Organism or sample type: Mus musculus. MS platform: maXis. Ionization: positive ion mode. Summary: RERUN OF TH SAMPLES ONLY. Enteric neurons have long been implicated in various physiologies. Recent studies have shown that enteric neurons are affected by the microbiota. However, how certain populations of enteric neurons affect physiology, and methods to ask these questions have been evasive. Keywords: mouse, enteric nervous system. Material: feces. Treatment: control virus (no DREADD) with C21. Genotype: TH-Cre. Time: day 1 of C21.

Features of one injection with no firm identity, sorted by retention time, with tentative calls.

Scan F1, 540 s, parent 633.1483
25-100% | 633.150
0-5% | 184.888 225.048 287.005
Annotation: Likely siloxane background ion. A better scan would help confirm this.

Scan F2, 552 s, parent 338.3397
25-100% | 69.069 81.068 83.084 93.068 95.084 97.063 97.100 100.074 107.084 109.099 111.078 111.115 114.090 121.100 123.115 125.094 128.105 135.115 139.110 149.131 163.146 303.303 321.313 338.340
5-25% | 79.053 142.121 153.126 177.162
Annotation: Losses from the precursor: NH3 to 321.313, H2O + NH3 to 303.303. Formula candidates: C22H44NO+ (77% of fragment height). Top candidate: [M+H]+ of C22H43NO. Under C22H44NO+: assigned ions: 321.313 C22H41O+, 303.303 C22H39+, 177.162 C13H21+, 163.146 C12H19+, 153.126 C10H17O+, 149.131 C11H17+, 142.121 C8H16NO+, 139.110 C9H15O+, 135.115 C10H15+, 128.105 C7H14NO+, 125.094 C8H13O+, 123.115 C9H15+, 121.100 C9H13+, 114.090 C6H12NO+, 111.115 C8H15+, 111.078 C7H11O+, 109.099 C8H13+, 107.084 C8H11+, 100.074 C5H10NO+, 97.100 C7H13+, 97.063 C6H9O+, 95.084 C7H11+, 93.068 C7H9+, 83.084 C6H11+, 81.068 C6H9+, 79.053 C6H7+, 69.069 C5H9+. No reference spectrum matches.

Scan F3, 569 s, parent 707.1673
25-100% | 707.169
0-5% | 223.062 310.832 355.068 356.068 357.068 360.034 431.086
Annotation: Likely siloxane background ion. A better scan would help confirm this.

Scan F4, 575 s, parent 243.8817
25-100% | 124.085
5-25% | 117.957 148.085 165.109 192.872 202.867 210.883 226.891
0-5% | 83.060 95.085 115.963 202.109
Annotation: No formula scored well. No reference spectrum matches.

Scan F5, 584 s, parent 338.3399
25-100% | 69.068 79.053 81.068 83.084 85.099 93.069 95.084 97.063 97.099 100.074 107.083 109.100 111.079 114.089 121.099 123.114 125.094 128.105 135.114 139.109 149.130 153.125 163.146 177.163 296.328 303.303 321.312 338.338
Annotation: C22H44NO+; most likely C22H43NO as [M+H]+. No structure assigned. Likely class: Fatty Acyls.
Peaks:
  79.053 = C6H7+
  83.084 = C6H11+
  85.099 = C6H13+
  93.069 = C7H9+
  95.084 = C7H11+
  97.063 = C6H9O+
  97.099 = C7H13+
  100.074 = C5H10NO+
  107.083 = C8H11+
  109.100 = C8H13+
  111.079 = C7H11O+
  114.089 = C6H12NO+
  121.099 = C9H13+
  125.094 = C8H13O+
  128.105 = C7H14NO+
  135.114 = C10H15+
  139.109 = C9H15O+
  149.130 = C11H17+
  153.125 = C10H17O+
  163.146 = C12H19+
  177.163 = C13H21+
  296.328 = C20H42N+
  321.312 = C22H41O+
  338.338 = C22H44NO+ (precursor)

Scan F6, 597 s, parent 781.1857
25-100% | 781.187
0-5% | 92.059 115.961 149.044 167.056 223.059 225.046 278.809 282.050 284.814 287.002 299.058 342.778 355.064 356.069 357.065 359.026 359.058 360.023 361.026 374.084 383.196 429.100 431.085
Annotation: Likely siloxane background ion. A better scan would help confirm this.

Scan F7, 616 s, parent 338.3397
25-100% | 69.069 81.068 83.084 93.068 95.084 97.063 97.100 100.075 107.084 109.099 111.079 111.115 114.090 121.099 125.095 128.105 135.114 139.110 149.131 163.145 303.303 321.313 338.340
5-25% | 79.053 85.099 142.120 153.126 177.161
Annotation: C22H44NO+; most likely C22H43NO as [M+H]+. No structure assigned. Likely class: Fatty Acyls.
Peaks:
  69.069 = C5H9+
  79.053 = C6H7+
  81.068 = C6H9+
  83.084 = C6H11+
  85.099 = C6H13+
  93.068 = C7H9+
  95.084 = C7H11+
  97.063 = C6H9O+
  97.100 = C7H13+
  100.075 = C5H10NO+
  107.084 = C8H11+
  109.099 = C8H13+
  111.079 = C7H11O+
  111.115 = C8H15+
  114.090 = C6H12NO+
  125.095 = C8H13O+
  128.105 = C7H14NO+
  139.110 = C9H15O+
  142.120 = C8H16NO+
  149.131 = C11H17+
  153.126 = C10H17O+
  177.161 = C13H21+
  303.303 = C22H39+
  321.313 = C22H41O+
  338.340 = C22H44NO+ (precursor)

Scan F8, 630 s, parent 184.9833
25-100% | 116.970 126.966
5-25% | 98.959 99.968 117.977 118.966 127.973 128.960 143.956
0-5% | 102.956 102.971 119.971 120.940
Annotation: Likely inorganic or metal-containing ion.

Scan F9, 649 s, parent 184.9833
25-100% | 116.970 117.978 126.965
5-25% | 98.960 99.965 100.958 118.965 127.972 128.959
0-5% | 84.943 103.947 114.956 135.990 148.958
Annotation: Likely inorganic or metal-containing ion.

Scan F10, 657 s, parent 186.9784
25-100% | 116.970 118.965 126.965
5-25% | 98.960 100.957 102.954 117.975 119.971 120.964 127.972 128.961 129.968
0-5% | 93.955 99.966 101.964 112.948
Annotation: Likely inorganic or metal-containing ion.

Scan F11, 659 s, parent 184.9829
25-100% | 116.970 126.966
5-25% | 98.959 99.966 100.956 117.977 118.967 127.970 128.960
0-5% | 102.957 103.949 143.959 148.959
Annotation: Likely inorganic or metal-containing ion.

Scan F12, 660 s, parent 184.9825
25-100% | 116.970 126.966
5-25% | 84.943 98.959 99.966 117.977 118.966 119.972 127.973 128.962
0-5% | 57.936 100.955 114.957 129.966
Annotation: Likely inorganic or metal-containing ion.

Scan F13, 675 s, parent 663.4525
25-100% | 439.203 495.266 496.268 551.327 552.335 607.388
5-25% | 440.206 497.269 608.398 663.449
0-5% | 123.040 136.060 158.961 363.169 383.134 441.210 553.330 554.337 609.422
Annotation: Tentative composition C42H64O4P+. A better scan would help confirm this.

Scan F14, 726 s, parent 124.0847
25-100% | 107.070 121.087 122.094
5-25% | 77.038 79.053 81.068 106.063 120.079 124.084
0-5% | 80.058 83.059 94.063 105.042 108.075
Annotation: Small ions: 81.068 C6H9+, 79.053 C6H7+, 77.038 C6H5+. No formula scored well. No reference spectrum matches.

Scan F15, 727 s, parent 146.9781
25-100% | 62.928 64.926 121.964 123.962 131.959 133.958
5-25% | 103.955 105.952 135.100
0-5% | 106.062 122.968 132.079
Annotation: Likely inorganic or metal-containing ion.

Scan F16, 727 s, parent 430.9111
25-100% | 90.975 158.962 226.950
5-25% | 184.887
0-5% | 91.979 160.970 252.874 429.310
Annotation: Probably not a sample metabolite as such: salt cluster ion, C6H6O12Na7+.

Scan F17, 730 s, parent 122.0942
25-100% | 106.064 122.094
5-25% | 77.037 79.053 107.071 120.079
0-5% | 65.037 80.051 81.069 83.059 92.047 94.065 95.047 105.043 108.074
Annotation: Losses from the precursor: C2H7N to 77.037. Small ions: 120.079 C8H10N+, 106.064 C7H8N+, 81.069 C6H9+, 79.053 C6H7+, 77.037 C6H5+. Often a marker: 120.079 (phenylalanine immonium); isomers are possible. No formula scored well. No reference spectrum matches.

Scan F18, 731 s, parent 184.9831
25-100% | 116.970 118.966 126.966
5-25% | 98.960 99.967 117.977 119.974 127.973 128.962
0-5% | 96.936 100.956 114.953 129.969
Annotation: Likely inorganic or metal-containing ion.

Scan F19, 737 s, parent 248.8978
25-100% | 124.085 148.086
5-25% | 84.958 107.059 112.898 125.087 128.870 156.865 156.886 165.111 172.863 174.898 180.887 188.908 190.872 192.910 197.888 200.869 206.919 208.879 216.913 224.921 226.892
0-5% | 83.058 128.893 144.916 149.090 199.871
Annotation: Likely inorganic or metal-containing ion.

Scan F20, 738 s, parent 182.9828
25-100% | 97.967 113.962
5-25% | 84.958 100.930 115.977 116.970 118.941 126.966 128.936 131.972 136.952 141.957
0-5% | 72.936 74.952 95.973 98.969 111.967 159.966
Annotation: Likely inorganic or metal-containing ion.
